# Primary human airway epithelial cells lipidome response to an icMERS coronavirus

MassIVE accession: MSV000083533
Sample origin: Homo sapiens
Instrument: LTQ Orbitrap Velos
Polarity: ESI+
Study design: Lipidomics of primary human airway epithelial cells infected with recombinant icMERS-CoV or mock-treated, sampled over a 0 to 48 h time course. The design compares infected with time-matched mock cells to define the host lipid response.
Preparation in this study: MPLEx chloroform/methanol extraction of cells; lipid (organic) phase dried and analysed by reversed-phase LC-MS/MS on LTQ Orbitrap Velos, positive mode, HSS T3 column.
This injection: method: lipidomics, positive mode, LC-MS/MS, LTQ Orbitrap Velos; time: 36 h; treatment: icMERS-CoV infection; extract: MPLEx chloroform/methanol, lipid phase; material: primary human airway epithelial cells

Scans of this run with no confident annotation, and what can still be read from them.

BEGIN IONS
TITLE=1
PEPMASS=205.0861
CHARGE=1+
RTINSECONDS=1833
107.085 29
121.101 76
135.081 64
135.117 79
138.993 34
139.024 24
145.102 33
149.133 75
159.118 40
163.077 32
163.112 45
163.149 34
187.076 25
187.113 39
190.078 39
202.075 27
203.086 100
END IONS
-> Best ion formula, uncertain: C12H13O3+. The call may need more than this one scan.

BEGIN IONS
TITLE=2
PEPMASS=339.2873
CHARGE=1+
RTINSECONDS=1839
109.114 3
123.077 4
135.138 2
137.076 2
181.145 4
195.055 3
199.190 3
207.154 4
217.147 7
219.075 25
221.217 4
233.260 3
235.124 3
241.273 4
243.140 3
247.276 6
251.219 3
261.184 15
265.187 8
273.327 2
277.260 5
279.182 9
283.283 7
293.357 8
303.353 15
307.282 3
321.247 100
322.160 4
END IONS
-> Best ion formula, uncertain: C19H40NaO3+. Another ion of the same compound would help confirm this.

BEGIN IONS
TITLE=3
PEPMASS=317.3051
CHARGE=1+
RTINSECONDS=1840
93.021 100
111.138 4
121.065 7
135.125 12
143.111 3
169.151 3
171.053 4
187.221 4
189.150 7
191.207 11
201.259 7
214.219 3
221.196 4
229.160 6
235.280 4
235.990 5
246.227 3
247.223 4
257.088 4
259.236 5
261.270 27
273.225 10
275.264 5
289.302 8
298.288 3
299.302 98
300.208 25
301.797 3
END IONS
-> Best ion formula, uncertain: C19H41O3+. Some main peaks are unassigned, so the spectrum may be mixed.

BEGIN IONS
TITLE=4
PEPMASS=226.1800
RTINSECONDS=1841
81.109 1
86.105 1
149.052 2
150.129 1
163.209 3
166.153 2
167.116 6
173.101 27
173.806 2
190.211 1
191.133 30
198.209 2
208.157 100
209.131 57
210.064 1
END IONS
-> Composition C13H24NO2+; not identified further. This scan alone may not settle the call. Some main peaks are unassigned, so the spectrum may be mixed.

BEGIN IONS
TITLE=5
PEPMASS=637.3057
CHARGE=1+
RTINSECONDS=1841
91.054 1
117.070 1
147.117 3 C11H15+
159.081 1
184.074 3
189.164 1
193.102 1
215.143 2 C15H19O+
227.047 1
239.047 2 C11H12O4P+
241.196 1
253.196 1
269.131 1
271.206 3 C19H27O+
283.111 1
287.142 1
295.110 2 C15H20O4P+
313.120 1
337.024 2
351.173 1
369.183 2 C19H30O5P+
393.087 4 C15H23O8P2+
449.150 32 C19H31O8P2+
469.118 1
525.181 4 C25H35O8P2+
581.243 37 C29H43O8P2+ loss of C4H8
637.306 100 precursor
END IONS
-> Best ion formula, uncertain: C33H51O8P2+.
Structure candidates for C33H50O8P2 [M+H]+, most likely first: CC(C)(C)c1ccc(OP2(=O)OCC3(CO2)COP(=O)(Oc2ccc(C(C)(C)C)cc2C(C)(C)C)OC3)c(C(C)(C)C)c1 41%; other 59%

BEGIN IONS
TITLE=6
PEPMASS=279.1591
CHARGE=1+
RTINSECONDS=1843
95.085 1
97.029 2
105.034 1
109.102 1
135.117 1
149.023 100 C8H5O3+
261.221 1
END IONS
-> Likely formula C16H22O4 ([M+H]+, ion C16H23O4+).
Structure candidates for C16H22O4 [M+H]+, most likely first: Dibutyl phthalate, CCCCOC(=O)c1ccccc1C(=O)OCCCC 30%; Diisobutyl phthalate, CC(C)COC(=O)c1ccccc1C(=O)OCC(C)C 7%; MEHP, CCCCC(CC)COC(=O)c1ccccc1C(=O)O 5%; other 58%

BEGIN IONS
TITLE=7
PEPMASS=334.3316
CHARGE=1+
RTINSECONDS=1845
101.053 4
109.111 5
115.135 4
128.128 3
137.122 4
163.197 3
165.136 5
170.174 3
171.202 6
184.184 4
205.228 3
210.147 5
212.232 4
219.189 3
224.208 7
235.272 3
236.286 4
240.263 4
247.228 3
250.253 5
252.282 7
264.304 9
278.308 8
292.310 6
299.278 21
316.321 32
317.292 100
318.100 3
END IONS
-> Best ion formula, uncertain: C19H44NO3+.

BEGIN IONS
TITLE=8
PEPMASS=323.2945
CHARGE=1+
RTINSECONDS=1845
91.054 44 C7H7+
95.086 71 C7H11+
97.101 37 C7H13+
105.034 21
109.101 100 C8H13+
111.117 30 C8H15+
113.060 58 C6H9O2+
123.081 24 C8H11O+
123.117 89 C9H15+
127.075 21 C7H11O2+
137.096 25 C9H13O+
137.132 67 C10H17+
141.091 25 C8H13O2+
151.148 51 C11H19+
155.107 40 C9H15O2+
165.127 19 C11H17O+
165.164 33 C12H21+
167.049 20
167.086 29
179.179 21 C13H23+
183.138 20 C11H19O2+
217.101 24
219.117 24
245.096 83
245.133 22
277.289 23 C20H37+ loss of CH2O2
294.316 32
305.284 47 C21H37O+ loss of H2O
END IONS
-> Likely formula C21H38O2 ([M+H]+, ion C21H39O2+).
Structure candidates for C21H38O2 [M+H]+, most likely first: 3-Hexadecyl-5-methylfuran-2(5H)-one, CCCCCCCCCCCCCCCCC1=CC(C)OC1=O 10%; other 90%

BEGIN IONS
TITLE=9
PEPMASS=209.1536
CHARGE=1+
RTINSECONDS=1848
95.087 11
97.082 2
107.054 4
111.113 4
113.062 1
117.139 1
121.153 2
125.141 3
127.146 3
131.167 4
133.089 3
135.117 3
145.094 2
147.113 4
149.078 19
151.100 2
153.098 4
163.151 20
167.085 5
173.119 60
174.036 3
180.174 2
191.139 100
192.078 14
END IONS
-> Best ion formula, uncertain: C13H21O2+.

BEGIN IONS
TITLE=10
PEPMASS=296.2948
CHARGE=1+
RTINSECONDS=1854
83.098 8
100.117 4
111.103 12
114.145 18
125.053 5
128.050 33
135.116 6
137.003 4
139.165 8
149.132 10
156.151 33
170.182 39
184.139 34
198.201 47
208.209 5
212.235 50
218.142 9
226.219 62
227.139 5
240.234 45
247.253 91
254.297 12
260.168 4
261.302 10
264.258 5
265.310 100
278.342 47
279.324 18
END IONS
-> Best ion formula, uncertain: C19H38NO+. This scan alone may not settle the call. Some main peaks are unassigned, so the spectrum may be mixed.

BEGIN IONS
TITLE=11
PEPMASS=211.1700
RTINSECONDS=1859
91.054 100 C7H7+
93.070 4 C7H9+
95.086 13 C7H11+
97.065 7 C6H9O+
97.101 4 C7H13+
105.070 13 C8H9+
107.085 3
109.101 13 C8H13+
111.081 4 C7H11O+
119.086 4
123.080 5 C8H11O+ loss of C5H12O
123.117 3
133.029 18
133.065 5
133.101 6 C10H13+ loss of C3H10O2
137.096 4 C9H13O+ loss of C4H10O
147.003 2
147.117 4 C11H15+ loss of C2H8O2
149.132 3
151.112 8 C10H15O+ loss of C3H8O
151.148 3
165.091 3
175.148 24 C13H19+ loss of 2 H2O
193.065 6
193.101 5
193.122 5
193.159 16 C13H21O+ loss of H2O
211.170 60 precursor
END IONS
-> Likely formula C13H22O2 ([M+H]+, ion C13H23O2+).

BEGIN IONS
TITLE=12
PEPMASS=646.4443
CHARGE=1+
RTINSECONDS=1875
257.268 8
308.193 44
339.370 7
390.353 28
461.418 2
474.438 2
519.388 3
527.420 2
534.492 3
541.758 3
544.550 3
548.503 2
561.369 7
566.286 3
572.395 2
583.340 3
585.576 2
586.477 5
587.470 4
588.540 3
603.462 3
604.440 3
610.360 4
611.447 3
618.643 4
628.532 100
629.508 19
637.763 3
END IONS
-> Best ion formula, uncertain: C34H65NO8P+. This scan alone may not settle the call. Some main peaks are unassigned, so the spectrum may be mixed.

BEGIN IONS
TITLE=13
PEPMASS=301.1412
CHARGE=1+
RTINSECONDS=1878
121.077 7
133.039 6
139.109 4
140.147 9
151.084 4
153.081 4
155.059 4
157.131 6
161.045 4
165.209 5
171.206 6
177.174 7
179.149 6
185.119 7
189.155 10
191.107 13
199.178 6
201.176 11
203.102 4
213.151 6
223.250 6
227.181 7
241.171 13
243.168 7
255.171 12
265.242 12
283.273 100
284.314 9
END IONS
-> Best ion formula, uncertain: C16H22NaO4+. This scan alone may not settle the call.

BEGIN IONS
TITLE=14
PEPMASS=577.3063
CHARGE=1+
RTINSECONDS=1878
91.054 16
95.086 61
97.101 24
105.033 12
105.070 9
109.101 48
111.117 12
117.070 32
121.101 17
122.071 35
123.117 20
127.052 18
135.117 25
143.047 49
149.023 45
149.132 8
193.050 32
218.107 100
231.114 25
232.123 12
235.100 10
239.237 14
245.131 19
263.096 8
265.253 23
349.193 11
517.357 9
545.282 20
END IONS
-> Mass differences fit CH4O to 545.282. Fragments with one fitting formula: 149.132 C11H17+, 135.117 C10H15+, 123.117 C9H15+, 121.101 C9H13+, 117.070 C9H9+, 111.117 C8H15+, 109.101 C8H13+, 105.070 C8H9+, 97.101 C7H13+, 95.086 C7H11+, 91.054 C7H7+.

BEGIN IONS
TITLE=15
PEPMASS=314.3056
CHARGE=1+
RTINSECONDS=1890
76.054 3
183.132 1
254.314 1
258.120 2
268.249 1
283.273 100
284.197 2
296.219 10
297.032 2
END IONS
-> Best ion formula, uncertain: C19H40NO2+. Some main peaks are unassigned, so the spectrum may be mixed.
